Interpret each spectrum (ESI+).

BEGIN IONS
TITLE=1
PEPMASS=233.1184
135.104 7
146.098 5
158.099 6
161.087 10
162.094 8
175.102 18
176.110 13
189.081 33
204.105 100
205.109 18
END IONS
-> Ion formula probably C14H17O3+. This scan alone may not settle the call. Much of the strong signal is not assigned to this ion. RT = 311 s

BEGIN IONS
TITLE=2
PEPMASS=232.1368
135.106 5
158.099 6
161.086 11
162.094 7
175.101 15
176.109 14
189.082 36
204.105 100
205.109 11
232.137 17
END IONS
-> Neutral losses: C2H4 to 204.105. Formula candidates: C11H22NO2S+ 0.32. RT = 313 s

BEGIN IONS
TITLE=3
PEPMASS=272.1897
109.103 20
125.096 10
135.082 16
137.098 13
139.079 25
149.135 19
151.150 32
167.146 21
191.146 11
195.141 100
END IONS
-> C14H26NO4+; most likely C14H22O4 as [M+NH4]+. No structure assigned. This scan alone may not settle the call. (p = 0.84). RT = 331 s.
Fragment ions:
109.103 C8H13+
125.096 C8H13O+
135.082 C9H11O+
137.098 C9H13O+
149.135 C11H17+
151.150 C11H19+
191.146 C13H19O+
195.141 C12H19O2+

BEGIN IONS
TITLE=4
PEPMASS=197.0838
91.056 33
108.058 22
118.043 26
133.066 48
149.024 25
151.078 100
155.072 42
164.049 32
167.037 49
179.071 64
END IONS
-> Neutral losses: CH2O2 to 151.078. RT = 336 s

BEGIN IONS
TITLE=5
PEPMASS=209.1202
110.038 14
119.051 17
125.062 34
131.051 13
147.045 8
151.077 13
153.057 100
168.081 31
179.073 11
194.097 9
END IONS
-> The ion is C12H17O3+. This scan alone may not settle the call. (p = 0.96). RT = 349 s.
Fragment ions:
119.051 C8H7O+
125.062 C7H9O2+
131.051 C9H7O+
147.045 C9H7O2+
151.077 C9H11O2+
153.057 C8H9O3+

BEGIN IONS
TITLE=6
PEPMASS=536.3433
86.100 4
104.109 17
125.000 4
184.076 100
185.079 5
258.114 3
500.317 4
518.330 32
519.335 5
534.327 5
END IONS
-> Neutral losses: H2O to 518.330. Formula candidates: C24H51NNaO10+ 0.56. Top candidate: [M+Na]+ of C24H51NO10. Assuming C24H51NNaO10+: fragments: 518.330 C24H49NNaO9+, 184.076 C12H10NO+, 104.109 C5H14NO+. RT = 350 s

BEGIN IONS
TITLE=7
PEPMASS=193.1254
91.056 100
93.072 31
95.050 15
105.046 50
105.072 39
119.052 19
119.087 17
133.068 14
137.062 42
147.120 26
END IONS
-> Neutral losses: CH2O2 to 147.120, C4H8 to 137.062. Low-mass fragments fit 93.072 C7H9+. RT = 354 s

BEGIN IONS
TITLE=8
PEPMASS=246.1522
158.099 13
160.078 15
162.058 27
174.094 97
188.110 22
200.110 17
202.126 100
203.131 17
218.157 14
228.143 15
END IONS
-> Ion formula probably C15H20NO2+. This scan alone may not settle the call. RT = 364 s

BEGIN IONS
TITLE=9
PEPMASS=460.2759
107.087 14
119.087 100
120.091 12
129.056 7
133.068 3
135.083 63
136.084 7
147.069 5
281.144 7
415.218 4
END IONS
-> Low-mass fragments fit 107.087 C8H11+. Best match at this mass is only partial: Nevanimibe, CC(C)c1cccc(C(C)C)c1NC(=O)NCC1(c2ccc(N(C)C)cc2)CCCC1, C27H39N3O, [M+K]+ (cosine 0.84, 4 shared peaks). RT = 377 s

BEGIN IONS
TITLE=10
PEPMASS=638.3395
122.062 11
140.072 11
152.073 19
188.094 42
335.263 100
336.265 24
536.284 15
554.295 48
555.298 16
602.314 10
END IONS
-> [M+H]+ of C29H52NO12P; a weak lead is Hexosyl LPE 18:3, CCC=CCC=CCC=CCCCCCCCC(=O)OC(CO)COP(=O)(O)OCCNC1OC(CO)C(O)C(O)C1O or something close to it. Class: Glycerophospholipids. (p = 0.57). RT = 380 s.
Ranked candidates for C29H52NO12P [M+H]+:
Hexosyl LPE 18:3, CCC=CCC=CCC=CCCCCCCCC(=O)OC(CO)COP(=O)(O)OCCNC1OC(CO)C(O)C(O)C1O (19%)
CCC=CCC=CCC=CCCCCCCCC(=O)OCC(O)COP(=O)(O)OCCNCC1(O)OCC(O)C(O)C1O (in silico) (7%)
CCC=CCC=CCC=CCCCCCCCC(=O)OC(CO)COP(=O)(O)OCCNCC1(O)OCC(O)C(O)C1O (in silico) (4%)
other (70%)
Fragment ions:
122.062 C7H8NO+
140.072 C7H10NO2+
188.094 C8H14NO4+
602.314 C29H49NO10P+

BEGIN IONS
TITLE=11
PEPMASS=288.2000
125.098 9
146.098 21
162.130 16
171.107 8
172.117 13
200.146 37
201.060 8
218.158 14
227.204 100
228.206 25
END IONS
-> Ion formula probably C18H26NO2+. This scan alone may not settle the call. Much of the strong signal is not assigned to this ion. RT = 381 s

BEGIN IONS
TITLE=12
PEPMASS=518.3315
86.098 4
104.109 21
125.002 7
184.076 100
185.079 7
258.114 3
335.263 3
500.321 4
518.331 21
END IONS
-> C26H49NO7P+; most likely C26H48NO7P as [M+H]+. No structure assigned. Class: Glycerophospholipids. (p = 0.89). RT = 390 s.
Fragment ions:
104.109 C5H14NO+
125.002 C2H6O4P+
184.076 C12H10NO+
500.321 C26H47NO6P+
518.331 C26H49NO7P+ precursor

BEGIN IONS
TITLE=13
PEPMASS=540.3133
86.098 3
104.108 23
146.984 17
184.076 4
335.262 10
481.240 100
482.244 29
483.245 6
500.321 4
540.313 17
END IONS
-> C26H48NNaO7P+; most likely C26H48NO7P as [M+Na]+. No structure assigned. Class: Glycerophospholipids. (p = 0.96). RT = 390 s.
Fragment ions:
104.108 C5H14NO+
184.076 C12H10NO+
481.240 C23H39NaO7P+
540.313 C26H48NNaO7P+ precursor

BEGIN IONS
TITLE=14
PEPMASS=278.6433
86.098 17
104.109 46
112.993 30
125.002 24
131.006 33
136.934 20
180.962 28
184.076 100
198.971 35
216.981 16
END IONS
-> Not annotated. RT = 390 s

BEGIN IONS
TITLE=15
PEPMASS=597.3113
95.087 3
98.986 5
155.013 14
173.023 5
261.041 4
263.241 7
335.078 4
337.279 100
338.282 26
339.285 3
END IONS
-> A weak lead: LPI 18:2, C27H49O12P, [M+H]+. This scan alone may not settle the call. (p = 0.51). RT = 393 s.
Fragment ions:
98.986 H4O4P+
263.241 C18H31O+
335.078 C9H20O11P+
337.279 C21H37O3+

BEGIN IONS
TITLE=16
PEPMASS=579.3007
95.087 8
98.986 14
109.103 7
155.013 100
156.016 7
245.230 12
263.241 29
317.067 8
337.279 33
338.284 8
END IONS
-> A weak lead: LPI 18:2, C27H49O12P, [M+H-H2O]+. (p = 0.66). RT = 393 s.
Fragment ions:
95.087 C7H11+
98.986 H4O4P+
109.103 C8H13+
245.230 C18H29+
337.279 C21H37O3+

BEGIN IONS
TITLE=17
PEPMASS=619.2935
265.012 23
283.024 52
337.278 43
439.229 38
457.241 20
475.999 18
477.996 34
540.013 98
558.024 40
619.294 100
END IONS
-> Ion formula probably C27H49NaO12P+. This scan alone may not settle the call. RT = 395 s

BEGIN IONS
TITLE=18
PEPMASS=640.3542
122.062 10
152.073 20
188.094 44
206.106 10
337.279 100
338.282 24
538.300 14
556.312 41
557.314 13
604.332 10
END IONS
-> Ion formula probably C29H55NO12P+. This scan alone may not settle the call. (p = 0.58). RT = 396 s.
Ranked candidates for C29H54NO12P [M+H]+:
CCCCCC=CCC=CCCCCCCCC(=O)OC(CO)COP(=O)(O)OCCNCC1(O)OCC(O)C(O)C1O (10%)
CCCCCC=CCC=CCCCCCCCC(=O)OCC(O)COP(=O)(O)OCCNCC1(O)OCC(O)C(O)C1O (10%)
other (80%)
Fragment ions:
122.062 C7H8NO+
188.094 C8H14NO4+

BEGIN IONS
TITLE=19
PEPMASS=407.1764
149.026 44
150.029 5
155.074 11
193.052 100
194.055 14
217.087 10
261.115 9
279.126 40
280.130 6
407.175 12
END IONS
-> C21H27O8+; most likely C21H26O8 as [M+H]+. No structure assigned. Class: Carboxylic acids and derivatives. (p = 0.70). RT = 400 s.
Ranked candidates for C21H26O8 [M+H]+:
CC1(C)COC(=O)CCCCC(=O)OCCOC(=O)c2ccccc2C(=O)OC1 (15%)
CC1(C)COC(=O)CCCCC(=O)OCCOC(=O)c2ccc(cc2)C(=O)OC1 (in silico) (5%)
other (80%)
Fragment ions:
149.026 C8H5O3+
193.052 C10H9O4+
217.087 C13H13O3+
261.115 C15H17O4+
279.126 C15H19O5+
407.175 C21H27O8+ precursor

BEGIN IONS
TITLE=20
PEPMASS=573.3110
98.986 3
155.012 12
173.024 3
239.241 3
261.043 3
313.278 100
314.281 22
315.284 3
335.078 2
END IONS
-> Likely the lipid LPI 16:0 (C25H49O12P, [M+H]+). (p = 0.90). RT = 404 s.
Fragment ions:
313.278 C19H37O3+

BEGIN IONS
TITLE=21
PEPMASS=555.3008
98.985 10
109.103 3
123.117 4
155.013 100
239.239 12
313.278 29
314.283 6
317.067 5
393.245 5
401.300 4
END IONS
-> Likely the lipid LPI 16:0 (C25H49O12P, [M+H-H2O]+). (p = 0.74). RT = 404 s.
Fragment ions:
98.985 H4O4P+
239.239 C16H31O+
313.278 C19H37O3+
317.067 C9H18O10P+
393.245 C19H38O6P+

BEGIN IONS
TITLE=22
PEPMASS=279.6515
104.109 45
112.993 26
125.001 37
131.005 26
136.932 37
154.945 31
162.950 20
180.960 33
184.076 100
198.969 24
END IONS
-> No annotation. RT = 408 s

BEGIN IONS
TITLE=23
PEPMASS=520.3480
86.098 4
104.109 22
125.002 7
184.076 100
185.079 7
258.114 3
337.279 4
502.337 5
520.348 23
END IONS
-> C26H51NO7P+; most likely C26H50NO7P as [M+H]+. No structure assigned. Class: Glycerophospholipids. (p = 0.98). RT = 409 s.
Fragment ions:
86.098 C5H12N+
104.109 C5H14NO+
125.002 C2H6O4P+
184.076 C12H10NO+
520.348 C26H51NO7P+ precursor

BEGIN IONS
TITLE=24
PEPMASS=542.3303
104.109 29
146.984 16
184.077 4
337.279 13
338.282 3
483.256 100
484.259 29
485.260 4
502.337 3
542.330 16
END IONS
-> Likely the lipid LPC 20:5 (C28H48NO7P, [M+H]+). This scan alone may not settle the call. (p = 0.71). RT = 409 s.
Fragment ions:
104.109 C5H14NO+
146.984 C4H4O4P+
184.077 C12H10NO+
483.256 C25H40O7P+
542.330 C28H49NO7P+ precursor

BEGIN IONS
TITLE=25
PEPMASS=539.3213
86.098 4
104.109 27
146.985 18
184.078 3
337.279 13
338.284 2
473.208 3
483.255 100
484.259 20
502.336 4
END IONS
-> Neutral losses: C4H8 to 483.255. Low-mass fragments fit 104.109 C5H14NO+. RT = 410 s

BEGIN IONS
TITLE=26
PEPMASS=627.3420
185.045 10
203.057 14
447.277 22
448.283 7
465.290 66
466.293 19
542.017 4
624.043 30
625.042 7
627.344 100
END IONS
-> C30H52NaO12+; most likely C30H52O12 as [M+Na]+. No structure assigned. (p = 0.84). RT = 415 s.
Ranked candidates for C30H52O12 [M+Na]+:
CCCCCC=CCC=CCCCCCCCC(=O)OCC1(OC2OC(CO)C(O)C(O)C2O)OC(CO)C(O)C1O (18%)
CCCCCC=CCC=CCCCCCCCC(=O)OC1C(O)C(CO)OC1(CO)OC1OC(CO)C(O)C(O)C1O (9%)
CCCCCC=CCC=CCCCCCCCC(=O)OCC1OC(OC2(CO)OC(CO)C(O)C2O)C(O)C(O)C1O (9%)
CCCCCC=CCC=CCCCCCCCC(=O)C1(O)C(O)C(CO)OC(OC2(CO)OC(CO)C(O)C2O)C1O (4%)
other (60%)
Fragment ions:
185.045 C8H9O5+
203.057 C8H11O6+
447.277 C24H40NaO6+
465.290 C26H41O7+
627.344 C30H52NaO12+ precursor

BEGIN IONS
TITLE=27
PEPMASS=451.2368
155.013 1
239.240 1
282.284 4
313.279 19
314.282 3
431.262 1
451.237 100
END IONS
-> The ion is C22H36NaO8+. This ion alone may not settle the call. RT = 417 s

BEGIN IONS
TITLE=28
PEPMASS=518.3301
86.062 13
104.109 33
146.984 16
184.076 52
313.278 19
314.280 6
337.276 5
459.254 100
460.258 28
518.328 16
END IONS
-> Likely the lipid LPC 16:0 (C24H50NO7P, [M+Na]+). (p = 0.85). RT = 421 s.
Fragment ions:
86.062 C4H8NO+
104.109 C5H14NO+
459.254 C21H41NaO7P+
518.328 C24H50NNaO7P+ precursor

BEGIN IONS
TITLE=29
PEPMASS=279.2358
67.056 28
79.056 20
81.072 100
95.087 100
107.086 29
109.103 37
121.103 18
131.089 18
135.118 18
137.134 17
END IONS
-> Likely the lipid FA 18:3 (C18H30O2, [M+H]+). (p = 0.81). RT = 424 s.
Fragment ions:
67.056 C5H7+
79.056 C6H7+
81.072 C6H9+
95.087 C7H11+
107.086 C8H11+
109.103 C8H13+
121.103 C9H13+
135.118 C10H15+
137.134 C10H17+

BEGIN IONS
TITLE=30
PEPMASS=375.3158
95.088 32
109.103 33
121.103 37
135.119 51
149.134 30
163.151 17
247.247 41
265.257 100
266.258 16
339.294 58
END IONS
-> Likely the lipid MG 18:0;O (C21H42O5, [M+H]+). (p = 0.85). RT = 429 s.
Fragment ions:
121.103 C9H13+
135.119 C10H15+
149.134 C11H17+
265.257 C18H33O+
339.294 C21H39O3+

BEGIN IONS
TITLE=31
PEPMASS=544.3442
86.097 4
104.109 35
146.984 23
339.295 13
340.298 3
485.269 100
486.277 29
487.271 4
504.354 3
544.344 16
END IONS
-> A weak lead: LPC 18:1, C26H52NO7P, [M+Na]+. (p = 0.59). RT = 432 s.
Fragment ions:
86.097 C5H12N+
104.109 C5H14NO+
485.269 C23H43NaO7P+
544.344 C26H52NNaO7P+ precursor

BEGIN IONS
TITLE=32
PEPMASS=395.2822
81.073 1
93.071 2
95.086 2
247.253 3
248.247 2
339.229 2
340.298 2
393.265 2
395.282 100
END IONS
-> Ion formula probably C23H39O5+. This scan alone may not settle the call. RT = 438 s

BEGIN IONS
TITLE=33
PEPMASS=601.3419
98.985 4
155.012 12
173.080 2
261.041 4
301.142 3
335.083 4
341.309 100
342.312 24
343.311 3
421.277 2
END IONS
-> Likely the lipid LPI 18:0 (C27H53O12P, [M+H]+). (p = 0.78). RT = 444 s.
Fragment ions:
98.985 H4O4P+
155.012 C3H8O5P+
341.309 C21H41O3+

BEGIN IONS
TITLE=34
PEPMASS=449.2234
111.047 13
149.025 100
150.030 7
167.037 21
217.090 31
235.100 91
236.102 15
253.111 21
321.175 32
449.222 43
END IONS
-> Ion formula probably C24H33O8+. (p = 0.83). RT = 445 s.
Fragment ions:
149.025 C8H5O3+
235.100 C13H15O4+
253.111 C13H17O5+
449.222 C24H33O8+ precursor

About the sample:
Source given for the study: food metagenome
Acquired on: maXis
Preparation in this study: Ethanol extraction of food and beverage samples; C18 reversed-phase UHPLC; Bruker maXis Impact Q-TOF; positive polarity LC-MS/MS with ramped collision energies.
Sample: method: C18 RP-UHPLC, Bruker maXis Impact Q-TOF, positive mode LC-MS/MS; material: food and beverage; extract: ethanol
Title: Global Foodomics dataset 3500
